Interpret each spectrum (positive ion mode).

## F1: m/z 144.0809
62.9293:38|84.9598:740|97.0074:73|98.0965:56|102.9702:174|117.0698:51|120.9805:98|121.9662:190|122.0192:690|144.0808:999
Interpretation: Tentative composition C10H10N+. This spectrum alone may not be enough to confirm it. Some main peaks are unassigned, so the spectrum may be mixed. Observed at 5 s.

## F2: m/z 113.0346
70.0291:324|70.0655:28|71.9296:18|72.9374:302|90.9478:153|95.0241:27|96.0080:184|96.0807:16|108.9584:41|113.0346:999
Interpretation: Likely Uracil, O=c1cc[nH]c(=O)[nH]1 (C4H4N2O2, [M+H]+). Likely class: Diazines. Observed at 23 s.
Peak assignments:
- 70.0291: C3H4NO+ (HNCO lost)
- 95.0241: C4H3N2O+ (H2O lost)
- 96.0080: C4H2NO2+ (NH3 lost)
- 113.0346: precursor
Chance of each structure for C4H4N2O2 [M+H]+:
- Uracil, O=c1cc[nH]c(=O)[nH]1 (78%)
- something else (22%)

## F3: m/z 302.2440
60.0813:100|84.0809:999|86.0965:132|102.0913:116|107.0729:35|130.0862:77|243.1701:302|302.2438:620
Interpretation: Tentative composition C15H32N3O3+. Observed at 25 s.
Peak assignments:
- 60.0813: C3H10N+
- 84.0809: C5H10N+
- 86.0965: C5H12N+
- 102.0913: C5H12NO+
- 130.0862: C6H12NO2+
- 243.1701: C12H23N2O3+ (C3H9N lost)
- 302.2438: precursor

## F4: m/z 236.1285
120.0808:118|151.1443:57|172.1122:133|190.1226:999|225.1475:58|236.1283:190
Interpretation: Tentatively CCc1ccccc1OC(=O)C1CC(O)CN1 (C13H17NO3, [M+H]+). Likely class: Carboxylic acids and derivatives. Observed at 73 s.
Peak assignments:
- 120.0808: C8H10N+
- 172.1122: C12H14N+ (CH2O2 + H2O lost)
- 190.1226: C12H16NO+ (CH2O2 lost)
- 236.1283: precursor
Chance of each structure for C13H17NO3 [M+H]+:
- CCc1ccccc1OC(=O)C1CC(O)CN1 (52%)
- something else (48%)

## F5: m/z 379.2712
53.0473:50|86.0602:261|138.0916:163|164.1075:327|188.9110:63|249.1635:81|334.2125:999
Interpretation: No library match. Formula candidates: C20H35N4O3+ (85% of fragment height). Neutral losses: C2H7N to 334.2125. Fragments with one fitting formula: 164.1075 C10H14NO+, 138.0916 C8H12NO+, 86.0602 C4H8NO+. Observed at 167 s.

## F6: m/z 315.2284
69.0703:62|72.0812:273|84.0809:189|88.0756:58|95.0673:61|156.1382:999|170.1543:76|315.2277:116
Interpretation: Tentative composition C16H31N2O4+. A better scan would help confirm this. Observed at 173 s.
Peak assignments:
- 69.0703: C5H9+
- 72.0812: C4H10N+
- 84.0809: C5H10N+
- 88.0756: C4H10NO+
- 156.1382: C9H18NO+
- 170.1543: C10H20NO+
- 315.2277: precursor

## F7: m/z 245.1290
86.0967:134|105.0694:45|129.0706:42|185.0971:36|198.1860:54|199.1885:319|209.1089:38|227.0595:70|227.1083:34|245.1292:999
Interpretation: Tentative composition C14H17N2O2+. A better scan would help confirm this. Observed at 198 s.

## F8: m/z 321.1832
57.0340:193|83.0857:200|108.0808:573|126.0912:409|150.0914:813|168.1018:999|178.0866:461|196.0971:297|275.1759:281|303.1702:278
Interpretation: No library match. No confident formula. Fragments with one fitting formula: 126.0912 C7H12NO+, 108.0808 C7H10N+, 83.0857 C6H11+, 57.0340 C3H5O+. Observed at 221 s.

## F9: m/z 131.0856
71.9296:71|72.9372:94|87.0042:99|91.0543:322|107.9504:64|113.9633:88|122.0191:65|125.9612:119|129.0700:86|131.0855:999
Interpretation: Composition C10H11+; not identified further. A better scan would help confirm this. Observed at 222 s.

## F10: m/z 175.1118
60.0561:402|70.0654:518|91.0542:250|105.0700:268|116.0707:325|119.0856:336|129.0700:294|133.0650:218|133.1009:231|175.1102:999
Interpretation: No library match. No confident formula. Neutral losses: C3H6 to 133.0650, C2H6O to 129.0700. Fragments with one fitting formula: 129.0700 C10H9+, 119.0856 C9H11+, 105.0700 C8H9+, 91.0542 C7H7+. Commonly read as 91.0542 (benzyl or tropylium), though other structures fit. Observed at 224 s.

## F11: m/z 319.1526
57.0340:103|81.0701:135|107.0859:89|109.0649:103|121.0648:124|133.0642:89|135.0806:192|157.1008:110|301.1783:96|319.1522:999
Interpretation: Tentative composition C16H24NaO5+. Another ion of the same compound would help confirm this. Observed at 233 s.
Peak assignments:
- 57.0340: C3H5O+
- 81.0701: C6H9+
- 107.0859: C8H11+
- 109.0649: C7H9O+
- 121.0648: C8H9O+
- 133.0642: C9H9O+
- 135.0806: C9H11O+
- 157.1008: C12H13+
- 319.1522: precursor

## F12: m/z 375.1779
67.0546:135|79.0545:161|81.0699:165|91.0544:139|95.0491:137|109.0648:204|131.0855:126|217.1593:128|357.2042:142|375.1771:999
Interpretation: Tentative composition C19H28NaO6+. Observed at 263 s.
Peak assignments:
- 67.0546: C5H7+
- 79.0545: C6H7+
- 81.0699: C6H9+
- 91.0544: C7H7+
- 95.0491: C6H7O+
- 109.0648: C7H9O+
- 217.1593: C15H21O+
- 375.1771: precursor

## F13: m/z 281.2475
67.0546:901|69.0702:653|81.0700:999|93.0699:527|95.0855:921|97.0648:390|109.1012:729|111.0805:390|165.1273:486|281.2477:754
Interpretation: A weak lead: FA 18:1;O, C18H34O3, [M+H-H2O]+. Observed at 269 s.
Peak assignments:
- 67.0546: C5H7+
- 69.0702: C5H9+
- 81.0700: C6H9+
- 93.0699: C7H9+
- 95.0855: C7H11+
- 97.0648: C6H9O+
- 109.1012: C8H13+
- 111.0805: C7H11O+
- 165.1273: C11H17O+
- 281.2477: precursor

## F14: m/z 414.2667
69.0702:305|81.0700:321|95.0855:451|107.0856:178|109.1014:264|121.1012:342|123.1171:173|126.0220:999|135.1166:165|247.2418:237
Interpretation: A weak lead: FA 20:3 amide of taurine, C22H39NO4S, [M+H]+. Observed at 276 s.
Peak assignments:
- 69.0702: C5H9+
- 81.0700: C6H9+
- 95.0855: C7H11+
- 107.0856: C8H11+
- 109.1014: C8H13+
- 123.1171: C9H15+
- 126.0220: C2H8NO3S+
- 247.2418: C18H31+

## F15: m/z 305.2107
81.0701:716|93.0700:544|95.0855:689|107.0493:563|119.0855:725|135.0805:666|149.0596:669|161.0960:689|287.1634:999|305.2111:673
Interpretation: Composition C19H29O3+; not identified further. Observed at 283 s.
Peak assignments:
- 81.0701: C6H9+
- 93.0700: C7H9+
- 95.0855: C7H11+
- 107.0493: C7H7O+
- 119.0855: C9H11+
- 135.0805: C9H11O+
- 149.0596: C9H9O2+
- 161.0960: C11H13O+
- 305.2111: precursor
Chance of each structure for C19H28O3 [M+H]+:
- methyl 12-hexa-1,3-dienoxydodeca-6,9,11-trienoate, CCC=CC=COC=CC=CCC=CCCCCC(=O)OC (10%)
- something else (90%)

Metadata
Source given for the study: environmental samples
MS platform: Q Exactive
Preparation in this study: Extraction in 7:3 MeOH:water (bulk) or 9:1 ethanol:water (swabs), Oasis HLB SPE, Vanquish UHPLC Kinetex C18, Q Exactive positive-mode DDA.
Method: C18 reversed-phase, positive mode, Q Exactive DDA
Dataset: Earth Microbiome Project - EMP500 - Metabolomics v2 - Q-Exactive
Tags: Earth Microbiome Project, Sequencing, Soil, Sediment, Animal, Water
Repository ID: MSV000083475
